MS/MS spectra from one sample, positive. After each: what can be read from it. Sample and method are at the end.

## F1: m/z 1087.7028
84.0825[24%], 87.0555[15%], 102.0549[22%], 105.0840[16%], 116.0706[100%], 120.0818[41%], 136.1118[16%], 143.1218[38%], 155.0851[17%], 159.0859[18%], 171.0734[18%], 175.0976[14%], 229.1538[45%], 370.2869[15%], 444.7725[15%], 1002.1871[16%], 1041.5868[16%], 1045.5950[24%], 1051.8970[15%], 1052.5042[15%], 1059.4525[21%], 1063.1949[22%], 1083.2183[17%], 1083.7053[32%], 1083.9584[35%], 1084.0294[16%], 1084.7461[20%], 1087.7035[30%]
Small ions: 155.0851 C12H11+, 136.1118 C9H14N+, 116.0706 C5H10NO2+, 102.0549 C4H8NO2+, 87.0555 C3H7N2O+. No confident formula. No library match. RT = 6.7 min

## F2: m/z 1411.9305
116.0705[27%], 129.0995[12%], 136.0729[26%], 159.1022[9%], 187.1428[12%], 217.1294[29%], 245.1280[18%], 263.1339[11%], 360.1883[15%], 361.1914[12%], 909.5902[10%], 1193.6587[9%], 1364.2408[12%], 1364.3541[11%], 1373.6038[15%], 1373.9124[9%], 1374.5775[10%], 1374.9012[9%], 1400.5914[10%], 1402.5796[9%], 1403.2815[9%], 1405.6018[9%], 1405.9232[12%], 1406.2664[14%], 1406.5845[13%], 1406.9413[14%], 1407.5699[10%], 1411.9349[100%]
Small ions: 159.1022 C8H15O3+, 116.0705 C5H10NO2+. No confident formula. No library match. RT = 6.4 min

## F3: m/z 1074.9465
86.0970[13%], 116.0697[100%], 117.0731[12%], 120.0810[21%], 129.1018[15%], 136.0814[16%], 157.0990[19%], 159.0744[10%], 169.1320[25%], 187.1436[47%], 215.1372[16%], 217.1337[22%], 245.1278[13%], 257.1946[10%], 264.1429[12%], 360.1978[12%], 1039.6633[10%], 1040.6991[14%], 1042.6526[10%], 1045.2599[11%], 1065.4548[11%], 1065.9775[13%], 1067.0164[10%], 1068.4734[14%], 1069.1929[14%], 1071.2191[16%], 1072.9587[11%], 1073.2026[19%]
Small ions: 120.0810 C8H10N+, 116.0697 C5H10NO2+, 86.0970 C5H12N+. Possible markers: 120.0810 (phenylalanine immonium). No confident formula. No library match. RT = 6.3 min

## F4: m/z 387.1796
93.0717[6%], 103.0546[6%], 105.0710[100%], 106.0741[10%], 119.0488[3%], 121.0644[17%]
Best ion formula, uncertain: C22H27O6+. This scan alone may not settle the call. RT = 7.4 min

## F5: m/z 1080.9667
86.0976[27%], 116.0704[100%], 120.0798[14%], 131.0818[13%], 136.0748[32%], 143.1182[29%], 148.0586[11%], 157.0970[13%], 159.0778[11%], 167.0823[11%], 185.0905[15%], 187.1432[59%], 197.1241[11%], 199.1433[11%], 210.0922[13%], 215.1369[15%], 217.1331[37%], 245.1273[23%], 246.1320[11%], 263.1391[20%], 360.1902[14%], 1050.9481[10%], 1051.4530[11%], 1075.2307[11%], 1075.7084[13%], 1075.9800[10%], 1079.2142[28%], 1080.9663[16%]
Small ions: 143.1182 C7H15N2O+, 120.0798 C8H10N+, 116.0704 C5H10NO2+. No confident formula. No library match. RT = 6.2 min

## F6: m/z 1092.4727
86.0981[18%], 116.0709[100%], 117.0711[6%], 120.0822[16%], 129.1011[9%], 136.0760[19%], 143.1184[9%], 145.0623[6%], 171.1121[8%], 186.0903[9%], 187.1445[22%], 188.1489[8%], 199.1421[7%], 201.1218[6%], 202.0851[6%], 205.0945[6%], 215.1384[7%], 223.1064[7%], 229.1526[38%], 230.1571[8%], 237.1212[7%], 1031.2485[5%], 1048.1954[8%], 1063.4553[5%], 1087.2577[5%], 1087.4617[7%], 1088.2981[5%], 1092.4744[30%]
Small ions: 143.1184 C7H15N2O+, 136.0760 C8H10NO+, 116.0709 C5H10NO2+. Possible markers: 136.0760 (tyrosine immonium). No confident formula. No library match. RT = 6.6 min

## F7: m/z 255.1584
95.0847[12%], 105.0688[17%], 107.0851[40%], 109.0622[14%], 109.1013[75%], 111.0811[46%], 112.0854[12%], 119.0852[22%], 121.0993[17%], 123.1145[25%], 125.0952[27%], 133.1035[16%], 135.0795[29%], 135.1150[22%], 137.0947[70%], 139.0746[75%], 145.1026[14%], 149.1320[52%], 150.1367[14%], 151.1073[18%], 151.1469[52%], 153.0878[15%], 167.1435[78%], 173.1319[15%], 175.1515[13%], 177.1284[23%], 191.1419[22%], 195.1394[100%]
The ion is C14H23O4+. Estimated probability 1.00. RT = 7.1 min.
Fragment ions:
  m/z 95.0847 C7H11+ loss of C7H12O4
  m/z 105.0688 C8H9+ loss of C6H14O4
  m/z 107.0851 C8H11+ loss of C6H12O4
  m/z 109.1013 C8H13+ loss of C6H10O4
  m/z 111.0811 C7H11O+ loss of C7H12O3
  m/z 119.0852 C9H11+ loss of C5H12O4
  m/z 125.0952 C8H13O+ loss of C6H10O3
  m/z 135.0795 C9H11O+ loss of C5H12O3
  m/z 139.0746 C8H11O2+ loss of C6H12O2
  m/z 149.1320 C11H17+ loss of C3H6O4
  m/z 151.1469 C11H19+ loss of C3H4O4
  m/z 167.1435 C11H19O+ loss of C3H4O3
  m/z 173.1319 C13H17+ loss of CH6O4
  m/z 191.1419 C13H19O+ loss of CH2O2 + H2O

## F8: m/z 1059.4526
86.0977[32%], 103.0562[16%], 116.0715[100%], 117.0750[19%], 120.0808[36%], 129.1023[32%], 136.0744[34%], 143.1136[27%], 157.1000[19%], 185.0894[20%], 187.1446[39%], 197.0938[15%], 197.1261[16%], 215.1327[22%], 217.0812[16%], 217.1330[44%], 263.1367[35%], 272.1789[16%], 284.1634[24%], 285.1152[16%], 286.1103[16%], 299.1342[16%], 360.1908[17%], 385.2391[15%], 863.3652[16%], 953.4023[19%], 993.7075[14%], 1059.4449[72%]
Best ion formula, uncertain: C45H67N14O12S2+. This scan alone may not settle the call. Estimated probability 0.72. RT = 6.3 min.
Fragment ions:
  m/z 120.0808 C8H10N+
  m/z 129.1023 C6H13N2O+
  m/z 157.1000 C12H13+
  m/z 187.1446 C9H19N2O2+
  m/z 217.1330 C13H17N2O+
  m/z 1059.4449 C45H67N14O12S2+ (precursor)

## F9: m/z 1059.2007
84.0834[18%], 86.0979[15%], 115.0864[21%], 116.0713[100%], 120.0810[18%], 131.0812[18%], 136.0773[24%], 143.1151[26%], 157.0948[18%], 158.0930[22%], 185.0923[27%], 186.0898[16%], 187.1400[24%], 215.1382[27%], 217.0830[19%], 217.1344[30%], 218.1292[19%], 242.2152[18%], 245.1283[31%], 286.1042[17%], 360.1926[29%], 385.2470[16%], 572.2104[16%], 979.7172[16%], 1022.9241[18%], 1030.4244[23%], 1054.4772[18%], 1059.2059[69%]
Small ions: 131.0812 C5H11N2O2+, 120.0810 C8H10N+, 116.0713 C5H10NO2+, 115.0864 C5H11N2O+. Possible markers: 120.0810 (phenylalanine immonium). No confident formula. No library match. RT = 6.3 min

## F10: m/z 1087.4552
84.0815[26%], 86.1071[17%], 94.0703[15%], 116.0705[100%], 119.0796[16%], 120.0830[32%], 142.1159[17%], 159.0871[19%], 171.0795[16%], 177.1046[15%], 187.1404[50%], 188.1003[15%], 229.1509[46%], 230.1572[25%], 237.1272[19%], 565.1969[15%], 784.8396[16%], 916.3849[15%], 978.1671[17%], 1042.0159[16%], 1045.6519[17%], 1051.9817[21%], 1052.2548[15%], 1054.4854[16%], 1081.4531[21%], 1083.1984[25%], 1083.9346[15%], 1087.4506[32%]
Small ions: 116.0705 C5H10NO2+, 84.0815 C5H10N+. Possible markers: 84.0815 (lysine or pipecolate immonium). No confident formula. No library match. RT = 6.7 min

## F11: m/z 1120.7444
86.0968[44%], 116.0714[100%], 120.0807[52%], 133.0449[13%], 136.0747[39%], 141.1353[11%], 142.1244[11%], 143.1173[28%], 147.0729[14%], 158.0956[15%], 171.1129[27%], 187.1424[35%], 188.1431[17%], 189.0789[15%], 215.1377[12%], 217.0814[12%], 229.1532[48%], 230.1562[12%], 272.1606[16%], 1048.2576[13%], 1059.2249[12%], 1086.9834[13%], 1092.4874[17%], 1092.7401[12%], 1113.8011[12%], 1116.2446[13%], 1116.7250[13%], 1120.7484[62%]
Small ions: 158.0956 C11H12N+, 120.0807 C8H10N+, 116.0714 C5H10NO2+, 86.0968 C5H12N+. Possible markers: 120.0807 (phenylalanine immonium), 86.0968 (leucine or isoleucine immonium). No confident formula. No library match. RT = 6.9 min

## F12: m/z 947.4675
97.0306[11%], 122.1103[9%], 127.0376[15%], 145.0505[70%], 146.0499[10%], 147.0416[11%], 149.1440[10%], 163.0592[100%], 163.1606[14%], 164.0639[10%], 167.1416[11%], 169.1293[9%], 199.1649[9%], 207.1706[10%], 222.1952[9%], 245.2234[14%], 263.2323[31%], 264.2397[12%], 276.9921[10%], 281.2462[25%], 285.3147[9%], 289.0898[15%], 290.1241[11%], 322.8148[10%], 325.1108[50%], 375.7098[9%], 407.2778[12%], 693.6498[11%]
The ion is C42H75O23+. This scan alone may not settle the call. RT = 6.5 min

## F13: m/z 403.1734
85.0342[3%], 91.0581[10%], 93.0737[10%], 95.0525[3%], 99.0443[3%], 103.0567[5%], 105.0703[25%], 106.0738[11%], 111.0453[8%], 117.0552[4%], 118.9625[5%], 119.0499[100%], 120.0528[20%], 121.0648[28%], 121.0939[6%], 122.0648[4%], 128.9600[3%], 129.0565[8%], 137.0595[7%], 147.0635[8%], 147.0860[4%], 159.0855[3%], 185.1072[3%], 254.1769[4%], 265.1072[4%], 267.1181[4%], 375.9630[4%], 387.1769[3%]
Best ion formula, uncertain: C22H27O7+. This scan alone may not settle the call. Estimated probability 0.84. RT = 7.4 min.
Fragment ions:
  m/z 105.0703 C8H9+
  m/z 119.0499 C8H7O+
  m/z 121.0648 C8H9O+
  m/z 137.0595 C8H9O2+
  m/z 265.1072 C14H17O5+ loss of C8H10O2

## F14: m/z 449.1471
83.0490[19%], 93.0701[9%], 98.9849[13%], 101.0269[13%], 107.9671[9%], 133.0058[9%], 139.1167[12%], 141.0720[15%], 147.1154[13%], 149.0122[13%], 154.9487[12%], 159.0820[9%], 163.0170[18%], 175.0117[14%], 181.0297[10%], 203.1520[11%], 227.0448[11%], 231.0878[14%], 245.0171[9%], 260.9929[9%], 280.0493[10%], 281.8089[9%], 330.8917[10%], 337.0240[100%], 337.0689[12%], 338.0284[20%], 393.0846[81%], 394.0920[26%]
Losses from the precursor: C4H8 to 393.0846. Small ions: 93.0701 C7H9+. No confident formula. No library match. RT = 7.2 min

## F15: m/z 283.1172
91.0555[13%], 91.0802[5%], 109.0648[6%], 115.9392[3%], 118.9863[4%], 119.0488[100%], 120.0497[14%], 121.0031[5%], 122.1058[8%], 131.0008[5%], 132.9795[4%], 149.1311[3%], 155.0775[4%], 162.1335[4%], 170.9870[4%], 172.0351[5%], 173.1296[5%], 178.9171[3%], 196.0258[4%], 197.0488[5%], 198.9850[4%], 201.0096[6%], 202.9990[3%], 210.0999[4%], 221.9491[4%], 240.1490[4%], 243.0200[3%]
Ion C14H19O6+, likely [M+H]+ of C14H18O6; structure open. This scan alone may not settle the call. Estimated probability 0.73. RT = 7.1 min.
Fragment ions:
  m/z 109.0648 C7H9O+ loss of C7H10O5
  m/z 119.0488 C8H7O+ loss of C6H12O5

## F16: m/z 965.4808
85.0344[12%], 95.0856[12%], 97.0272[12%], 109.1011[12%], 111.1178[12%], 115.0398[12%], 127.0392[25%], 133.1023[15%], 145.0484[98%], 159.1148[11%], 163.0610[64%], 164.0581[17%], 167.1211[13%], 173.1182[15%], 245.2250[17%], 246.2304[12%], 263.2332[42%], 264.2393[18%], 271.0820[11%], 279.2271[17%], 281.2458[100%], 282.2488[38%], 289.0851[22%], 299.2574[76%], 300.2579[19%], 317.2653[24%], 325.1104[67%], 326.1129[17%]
Small ions: 127.0392 C6H7O3+, 109.1011 C8H13+, 95.0856 C7H11+. No confident formula. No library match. RT = 6.4 min

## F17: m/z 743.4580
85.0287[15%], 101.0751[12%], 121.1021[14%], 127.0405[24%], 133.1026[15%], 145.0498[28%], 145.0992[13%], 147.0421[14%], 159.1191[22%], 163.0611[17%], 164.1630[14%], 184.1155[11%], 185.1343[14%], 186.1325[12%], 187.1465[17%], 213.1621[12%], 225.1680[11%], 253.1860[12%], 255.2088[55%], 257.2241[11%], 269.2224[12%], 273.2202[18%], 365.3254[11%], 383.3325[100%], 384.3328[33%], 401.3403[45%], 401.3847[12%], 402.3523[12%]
The ion is C39H67O13+. This scan alone may not settle the call. RT = 6.6 min

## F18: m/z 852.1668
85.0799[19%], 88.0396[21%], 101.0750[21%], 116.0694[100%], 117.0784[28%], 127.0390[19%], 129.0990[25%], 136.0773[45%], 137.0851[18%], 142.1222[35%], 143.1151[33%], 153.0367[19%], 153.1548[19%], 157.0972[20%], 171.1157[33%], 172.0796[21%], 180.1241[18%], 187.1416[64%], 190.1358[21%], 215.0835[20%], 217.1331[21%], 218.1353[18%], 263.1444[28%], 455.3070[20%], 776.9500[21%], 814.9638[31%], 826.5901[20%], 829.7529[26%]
Small ions: 171.1157 C13H15+, 127.0390 C6H7O3+, 116.0694 C5H10NO2+, 88.0396 C3H6NO2+. No confident formula. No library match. RT = 6.5 min

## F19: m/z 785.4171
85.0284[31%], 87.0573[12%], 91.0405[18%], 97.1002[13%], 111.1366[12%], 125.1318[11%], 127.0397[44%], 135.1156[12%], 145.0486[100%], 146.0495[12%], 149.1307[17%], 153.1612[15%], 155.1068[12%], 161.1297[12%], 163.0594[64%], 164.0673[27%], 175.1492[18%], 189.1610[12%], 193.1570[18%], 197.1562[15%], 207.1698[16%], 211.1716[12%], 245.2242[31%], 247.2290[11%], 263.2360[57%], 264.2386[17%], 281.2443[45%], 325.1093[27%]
Best ion formula, uncertain: C36H65O18+. This scan alone may not settle the call. Estimated probability 0.71. RT = 6.5 min.
Fragment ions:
  m/z 85.0284 C4H5O2+
  m/z 97.1002 C7H13+
  m/z 125.1318 C9H17+
  m/z 127.0397 C6H7O3+
  m/z 135.1156 C10H15+
  m/z 145.0486 C6H9O4+
  m/z 155.1068 C9H15O2+
  m/z 163.0594 C6H11O5+
  m/z 263.2360 C18H31O+

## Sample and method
Species: Solanum tuberosum
Instrument: maXis Impact
Preparation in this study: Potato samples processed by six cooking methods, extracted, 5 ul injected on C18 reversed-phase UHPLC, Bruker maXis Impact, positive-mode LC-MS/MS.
Sample metadata: method: C18 reversed-phase, positive polarity, maXis Impact; treatment: raw (unprocessed); material: potato tuber; strain: All Red; flesh color: Red
Title: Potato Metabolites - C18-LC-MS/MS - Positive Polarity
